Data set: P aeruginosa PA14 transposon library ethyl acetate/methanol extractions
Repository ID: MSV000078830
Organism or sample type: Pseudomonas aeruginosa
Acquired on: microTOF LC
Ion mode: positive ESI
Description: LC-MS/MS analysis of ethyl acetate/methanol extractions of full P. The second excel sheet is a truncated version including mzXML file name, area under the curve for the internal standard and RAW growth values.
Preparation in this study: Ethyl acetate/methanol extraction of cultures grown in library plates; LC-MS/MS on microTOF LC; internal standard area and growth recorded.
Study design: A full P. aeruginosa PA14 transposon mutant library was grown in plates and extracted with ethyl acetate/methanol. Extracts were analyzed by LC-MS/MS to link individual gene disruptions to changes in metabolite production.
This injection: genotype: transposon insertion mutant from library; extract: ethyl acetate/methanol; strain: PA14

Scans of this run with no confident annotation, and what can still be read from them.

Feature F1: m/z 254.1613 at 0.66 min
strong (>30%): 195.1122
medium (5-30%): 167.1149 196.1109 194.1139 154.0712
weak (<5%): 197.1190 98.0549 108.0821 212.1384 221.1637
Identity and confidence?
Likely formula C11H19N5O2 ([M+H]+, ion C11H20N5O2+). A better scan would help confirm this. (p = 0.79).
Ranked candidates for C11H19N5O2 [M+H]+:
- Verpacamide A, NC(N)=NCCCC1NC(=O)C2CCCN2C1=O: 0.34
- not listed: 0.66
Peaks:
- 195.1122 = C10H15N2O2+ (loss of CH5N3)
- 154.0712 = C5H8N5O+

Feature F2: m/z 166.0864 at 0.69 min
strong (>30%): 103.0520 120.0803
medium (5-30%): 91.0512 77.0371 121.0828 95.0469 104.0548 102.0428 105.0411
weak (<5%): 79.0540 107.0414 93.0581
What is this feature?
Tentatively Phenylalanine, NC(Cc1ccccc1)C(=O)O (C9H11NO2, [M+H]+). Some main peaks are unassigned, so the spectrum may be mixed.

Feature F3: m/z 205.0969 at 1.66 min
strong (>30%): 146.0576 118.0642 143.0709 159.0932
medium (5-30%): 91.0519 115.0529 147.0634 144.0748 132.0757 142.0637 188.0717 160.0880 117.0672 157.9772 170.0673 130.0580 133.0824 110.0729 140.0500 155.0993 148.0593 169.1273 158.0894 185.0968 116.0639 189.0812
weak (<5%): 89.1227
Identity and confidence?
Tentatively Tryptophan, NC(Cc1c[nH]c2ccccc12)C(=O)O (C11H12N2O2, [M+H]+). Some main peaks are unassigned, so the spectrum may be mixed.
